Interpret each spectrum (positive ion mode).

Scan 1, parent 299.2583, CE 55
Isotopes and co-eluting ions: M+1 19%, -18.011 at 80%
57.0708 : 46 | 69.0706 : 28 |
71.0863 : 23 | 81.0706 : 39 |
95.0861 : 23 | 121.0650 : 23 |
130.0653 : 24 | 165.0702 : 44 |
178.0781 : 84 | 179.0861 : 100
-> Ion formula probably C18H35O3+. This scan alone may not settle the call. Much of the strong signal is not assigned to this ion. Eluted at 10.0 min.

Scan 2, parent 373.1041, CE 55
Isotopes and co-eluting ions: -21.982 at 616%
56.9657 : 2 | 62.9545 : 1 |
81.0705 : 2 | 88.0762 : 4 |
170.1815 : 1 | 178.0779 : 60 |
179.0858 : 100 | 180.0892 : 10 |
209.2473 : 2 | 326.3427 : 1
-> Ranked ion formulas (unconfirmed): C13H22N2NaO7S+ (64% of fragment height). Eluted at 10.0 min.

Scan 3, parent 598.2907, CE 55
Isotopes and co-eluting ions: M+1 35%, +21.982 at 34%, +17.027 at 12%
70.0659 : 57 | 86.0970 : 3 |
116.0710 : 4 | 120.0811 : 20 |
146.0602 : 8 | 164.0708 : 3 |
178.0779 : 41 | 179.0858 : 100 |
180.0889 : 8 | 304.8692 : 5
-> Low-mass fragments fit 146.0602 C9H8NO+, 120.0811 C8H10N+, 70.0659 C4H8N+. Often a marker: 120.0811 (phenylalanine immonium), 70.0659 (proline immonium); isomers are possible. Eluted at 10.0 min.

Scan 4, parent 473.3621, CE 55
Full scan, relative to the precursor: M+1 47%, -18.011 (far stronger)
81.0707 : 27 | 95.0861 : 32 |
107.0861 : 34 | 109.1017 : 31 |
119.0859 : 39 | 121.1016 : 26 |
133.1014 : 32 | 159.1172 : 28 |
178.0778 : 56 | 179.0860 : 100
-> Likely formula C30H48O4 ([M+H]+, ion C30H49O4+). Likely class: Prenol lipids. Eluted at 10.0 min.
Assigned peaks: 81.0707 C6H9+; 95.0861 C7H11+; 107.0861 C8H11+; 109.1017 C8H13+; 119.0859 C9H11+; 121.1016 C9H13+; 133.1014 C10H13+; 159.1172 C12H15+; 178.0778 C14H10+•; 179.0860 C14H11+

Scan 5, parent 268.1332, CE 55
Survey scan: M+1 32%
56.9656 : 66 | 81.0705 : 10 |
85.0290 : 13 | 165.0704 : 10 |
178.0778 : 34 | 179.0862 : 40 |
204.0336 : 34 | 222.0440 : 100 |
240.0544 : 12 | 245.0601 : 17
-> Low-mass fragments fit 85.0290 C4H5O2+, 81.0705 C6H9+. Eluted at 10.0 min.

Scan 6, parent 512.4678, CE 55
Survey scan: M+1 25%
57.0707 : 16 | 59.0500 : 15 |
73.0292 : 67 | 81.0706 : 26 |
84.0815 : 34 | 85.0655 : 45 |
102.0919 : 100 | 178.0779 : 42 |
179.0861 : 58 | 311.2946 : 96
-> Ion formula probably C31H62NO4+. Eluted at 10.0 min.
Assigned peaks: 57.0707 C4H9+; 59.0500 C3H7O+; 73.0292 C3H5O2+; 81.0706 C6H9+; 84.0815 C5H10N+; 85.0655 C5H9O+; 102.0919 C5H12NO+

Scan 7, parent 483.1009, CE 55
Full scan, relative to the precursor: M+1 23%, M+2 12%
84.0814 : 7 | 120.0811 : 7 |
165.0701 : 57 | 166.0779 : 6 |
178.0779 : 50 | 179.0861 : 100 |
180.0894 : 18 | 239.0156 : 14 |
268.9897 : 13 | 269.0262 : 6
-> Low-mass fragments fit 120.0811 C8H10N+, 84.0814 C5H10N+. Eluted at 10.1 min.

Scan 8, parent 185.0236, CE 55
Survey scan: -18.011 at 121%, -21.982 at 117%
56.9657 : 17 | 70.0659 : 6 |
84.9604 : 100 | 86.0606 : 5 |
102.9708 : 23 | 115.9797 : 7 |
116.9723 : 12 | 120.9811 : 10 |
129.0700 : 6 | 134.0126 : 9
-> Reads as inorganic or metal-containing ion. Eluted at 10.1 min.

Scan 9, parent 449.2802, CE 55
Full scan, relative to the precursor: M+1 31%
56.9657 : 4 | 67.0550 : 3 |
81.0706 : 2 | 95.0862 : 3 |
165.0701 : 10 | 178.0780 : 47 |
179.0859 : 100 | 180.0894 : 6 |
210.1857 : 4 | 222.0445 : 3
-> Likely formula C28H36N2O3 ([M+H]+, ion C28H37N2O3+). Eluted at 10.1 min.
Assigned peaks: 165.0701 C13H9+; 178.0780 C14H10+•; 179.0859 C14H11+

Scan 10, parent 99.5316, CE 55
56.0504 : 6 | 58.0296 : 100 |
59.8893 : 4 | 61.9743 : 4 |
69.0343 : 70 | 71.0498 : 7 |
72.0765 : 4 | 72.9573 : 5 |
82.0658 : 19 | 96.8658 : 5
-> Unknown. The spectrum may be mixed. Eluted at 10.1 min.

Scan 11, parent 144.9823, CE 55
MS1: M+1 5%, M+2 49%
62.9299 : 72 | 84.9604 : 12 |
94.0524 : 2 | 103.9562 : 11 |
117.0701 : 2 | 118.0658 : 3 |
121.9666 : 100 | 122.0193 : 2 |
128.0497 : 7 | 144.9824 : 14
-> Reads as inorganic or metal-containing ion. Eluted at 10.1 min.

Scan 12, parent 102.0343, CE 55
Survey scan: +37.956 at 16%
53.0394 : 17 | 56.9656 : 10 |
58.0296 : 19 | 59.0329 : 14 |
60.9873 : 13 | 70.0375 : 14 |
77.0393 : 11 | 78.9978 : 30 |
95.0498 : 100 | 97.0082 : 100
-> No annotation. Eluted at 10.1 min.

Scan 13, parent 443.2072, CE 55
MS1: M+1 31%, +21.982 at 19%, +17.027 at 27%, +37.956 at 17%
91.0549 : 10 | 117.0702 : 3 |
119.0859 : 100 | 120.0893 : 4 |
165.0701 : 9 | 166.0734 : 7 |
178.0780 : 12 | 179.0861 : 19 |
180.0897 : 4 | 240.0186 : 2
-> Ion formula probably C25H31O7+. Eluted at 10.1 min.
Assigned peaks: 91.0549 C7H7+; 119.0859 C9H11+; 165.0701 C13H9+; 178.0780 C14H10+•; 179.0861 C14H11+

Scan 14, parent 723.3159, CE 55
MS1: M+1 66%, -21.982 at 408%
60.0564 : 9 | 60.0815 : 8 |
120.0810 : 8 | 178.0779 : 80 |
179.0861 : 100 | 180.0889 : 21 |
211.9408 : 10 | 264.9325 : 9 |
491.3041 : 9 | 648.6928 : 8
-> Low-mass fragments fit 120.0810 C8H10N+, 60.0815 C3H10N+. Eluted at 10.1 min.

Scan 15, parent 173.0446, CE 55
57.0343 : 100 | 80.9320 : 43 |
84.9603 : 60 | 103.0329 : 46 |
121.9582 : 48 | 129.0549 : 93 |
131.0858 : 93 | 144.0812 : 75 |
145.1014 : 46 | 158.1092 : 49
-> The ion is C7H9O5+. Much of the strong signal is not assigned to this ion. Eluted at 10.2 min.

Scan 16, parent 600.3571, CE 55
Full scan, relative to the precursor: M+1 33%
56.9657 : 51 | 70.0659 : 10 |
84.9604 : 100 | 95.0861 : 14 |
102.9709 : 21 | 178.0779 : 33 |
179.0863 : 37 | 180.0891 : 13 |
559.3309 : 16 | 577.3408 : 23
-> Low-mass fragments fit 95.0861 C7H11+, 70.0659 C4H8N+. Eluted at 10.2 min.

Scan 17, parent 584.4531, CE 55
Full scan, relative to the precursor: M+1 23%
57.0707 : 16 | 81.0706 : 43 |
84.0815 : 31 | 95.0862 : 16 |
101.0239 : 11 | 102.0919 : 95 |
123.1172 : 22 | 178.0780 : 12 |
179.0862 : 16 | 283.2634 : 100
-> Likely formula C33H61NO7 ([M+H]+, ion C33H62NO7+). Eluted at 10.2 min.
Assigned peaks: 57.0707 C4H9+; 81.0706 C6H9+; 84.0815 C5H10N+; 95.0862 C7H11+; 101.0239 C4H5O3+; 102.0919 C5H12NO+; 123.1172 C9H15+; 178.0780 C14H10+•; 179.0862 C14H11+; 283.2634 C18H35O2+

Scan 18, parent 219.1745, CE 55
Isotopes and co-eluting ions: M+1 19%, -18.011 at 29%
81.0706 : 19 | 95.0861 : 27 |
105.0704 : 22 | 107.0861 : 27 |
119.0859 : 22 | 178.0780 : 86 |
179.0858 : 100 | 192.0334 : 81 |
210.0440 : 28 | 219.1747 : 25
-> The ion is C15H23O+. Eluted at 10.2 min.

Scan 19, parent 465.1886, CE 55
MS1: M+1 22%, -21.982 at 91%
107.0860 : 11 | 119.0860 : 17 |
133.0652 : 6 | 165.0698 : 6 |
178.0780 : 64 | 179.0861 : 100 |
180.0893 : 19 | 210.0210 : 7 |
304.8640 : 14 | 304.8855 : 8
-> Low-mass fragments fit 119.0860 C9H11+, 107.0860 C8H11+. Eluted at 10.2 min.

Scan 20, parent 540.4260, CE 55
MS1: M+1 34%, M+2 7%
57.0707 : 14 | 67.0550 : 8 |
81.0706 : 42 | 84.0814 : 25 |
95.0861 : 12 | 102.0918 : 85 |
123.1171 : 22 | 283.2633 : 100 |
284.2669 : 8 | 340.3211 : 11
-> Likely formula C31H57NO6 ([M+H]+, ion C31H58NO6+). Eluted at 10.2 min.
Chance of each structure for C31H57NO6 [M+H]+: CCCCCCCCCCCCCCCC(=O)OCCN1C(C)(C)CC(OC(=O)CCC(=O)O)CC1(C)C (in silico) 0.18; something else 0.82
Assigned peaks: 57.0707 C4H9+; 67.0550 C5H7+; 81.0706 C6H9+; 84.0814 C5H10N+; 95.0861 C7H11+; 102.0918 C5H12NO+; 123.1171 C9H15+; 283.2633 C18H35O2+

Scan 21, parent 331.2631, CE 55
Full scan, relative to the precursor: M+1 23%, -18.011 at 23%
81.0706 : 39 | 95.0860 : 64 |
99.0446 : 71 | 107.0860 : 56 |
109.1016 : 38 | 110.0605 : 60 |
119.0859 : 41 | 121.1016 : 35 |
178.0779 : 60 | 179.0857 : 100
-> The ion is C22H35O2+. Eluted at 10.2 min.
Assigned peaks: 81.0706 C6H9+; 95.0860 C7H11+; 99.0446 C5H7O2+; 107.0860 C8H11+; 109.1016 C8H13+; 119.0859 C9H11+; 121.1016 C9H13+

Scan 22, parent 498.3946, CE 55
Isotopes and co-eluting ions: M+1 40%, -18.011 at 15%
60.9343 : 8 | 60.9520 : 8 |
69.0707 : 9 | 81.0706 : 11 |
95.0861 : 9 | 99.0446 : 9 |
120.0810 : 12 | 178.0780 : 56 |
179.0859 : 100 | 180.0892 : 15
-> Ion formula probably C32H52NO3+. Eluted at 10.2 min.
Assigned peaks: 69.0707 C5H9+; 81.0706 C6H9+; 95.0861 C7H11+; 99.0446 C5H7O2+; 120.0810 C8H10N+; 178.0780 C14H10+•; 179.0859 C14H11+

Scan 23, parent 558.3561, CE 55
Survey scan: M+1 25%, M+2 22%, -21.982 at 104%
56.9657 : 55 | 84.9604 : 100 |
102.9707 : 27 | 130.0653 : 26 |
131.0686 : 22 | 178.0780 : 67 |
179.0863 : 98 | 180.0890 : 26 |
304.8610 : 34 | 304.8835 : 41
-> Low-mass fragments fit 130.0653 C9H8N+. Often a marker: 130.0653 (indole methylene); isomers are possible. Eluted at 10.2 min.

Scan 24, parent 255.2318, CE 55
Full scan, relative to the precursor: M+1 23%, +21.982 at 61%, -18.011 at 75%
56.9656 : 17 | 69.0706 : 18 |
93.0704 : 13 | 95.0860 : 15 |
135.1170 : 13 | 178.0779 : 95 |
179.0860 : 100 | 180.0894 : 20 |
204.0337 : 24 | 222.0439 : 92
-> The ion is C16H31O2+. Much of the strong signal is not assigned to this ion. Eluted at 10.2 min.

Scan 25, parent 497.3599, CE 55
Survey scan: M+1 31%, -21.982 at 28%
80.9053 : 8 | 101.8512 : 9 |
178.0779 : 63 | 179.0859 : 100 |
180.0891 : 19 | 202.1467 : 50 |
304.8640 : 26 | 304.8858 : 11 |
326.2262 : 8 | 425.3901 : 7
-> No confident match or formula. Eluted at 10.2 min.

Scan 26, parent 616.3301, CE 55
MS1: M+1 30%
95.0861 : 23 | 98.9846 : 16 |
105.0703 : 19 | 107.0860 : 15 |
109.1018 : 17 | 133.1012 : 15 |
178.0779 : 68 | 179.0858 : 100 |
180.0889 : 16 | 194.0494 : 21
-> Low-mass fragments fit 133.1012 C10H13+, 109.1018 C8H13+, 107.0860 C8H11+, 105.0703 C8H9+, 95.0861 C7H11+. Eluted at 10.2 min.

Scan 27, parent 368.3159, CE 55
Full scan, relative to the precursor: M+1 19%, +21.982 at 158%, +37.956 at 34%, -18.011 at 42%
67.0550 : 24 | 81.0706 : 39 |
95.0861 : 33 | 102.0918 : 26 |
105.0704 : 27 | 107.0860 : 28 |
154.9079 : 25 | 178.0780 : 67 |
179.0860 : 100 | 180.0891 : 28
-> The ion is C22H42NO3+. Eluted at 10.2 min.
Assigned peaks: 67.0550 C5H7+; 81.0706 C6H9+; 95.0861 C7H11+; 105.0704 C8H9+; 107.0860 C8H11+

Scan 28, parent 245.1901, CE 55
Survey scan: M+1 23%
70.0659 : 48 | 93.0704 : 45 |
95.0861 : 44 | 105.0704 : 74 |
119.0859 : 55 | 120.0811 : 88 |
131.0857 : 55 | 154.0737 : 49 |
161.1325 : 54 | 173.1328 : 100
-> Low-mass fragments fit 173.1328 C13H17+, 131.0857 C10H11+, 119.0859 C9H11+, 105.0704 C8H9+, 95.0861 C7H11+, 93.0704 C7H9+. Eluted at 10.2 min.

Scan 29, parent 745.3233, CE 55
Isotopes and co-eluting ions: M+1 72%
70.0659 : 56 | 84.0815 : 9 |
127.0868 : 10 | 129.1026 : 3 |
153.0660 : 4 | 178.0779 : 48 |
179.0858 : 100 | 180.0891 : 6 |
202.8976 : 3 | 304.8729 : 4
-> Low-mass fragments fit 127.0868 C6H11N2O+, 84.0815 C5H10N+, 70.0659 C4H8N+. Often a marker: 70.0659 (proline immonium); isomers are possible. Eluted at 10.3 min.

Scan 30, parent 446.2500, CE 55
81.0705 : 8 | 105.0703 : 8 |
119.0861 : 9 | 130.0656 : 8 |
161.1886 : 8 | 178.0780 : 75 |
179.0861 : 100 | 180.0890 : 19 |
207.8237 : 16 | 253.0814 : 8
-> Low-mass fragments fit 130.0656 C9H8N+, 119.0861 C9H11+, 105.0703 C8H9+, 81.0705 C6H9+. Eluted at 10.3 min.

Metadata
Organism: Bacteroides thetaiotaomicron
Instrument: Thermo Q-Exactive HF
Sample metadata: method: Fmoc-derivatization-LC-HRMS; strain: ATCC 29148; time: 24 h; material: microbial cells; treatment: 13C-labelled inulin tracer; sample source: Bacteroides thetaiotaomicron cells
Dataset: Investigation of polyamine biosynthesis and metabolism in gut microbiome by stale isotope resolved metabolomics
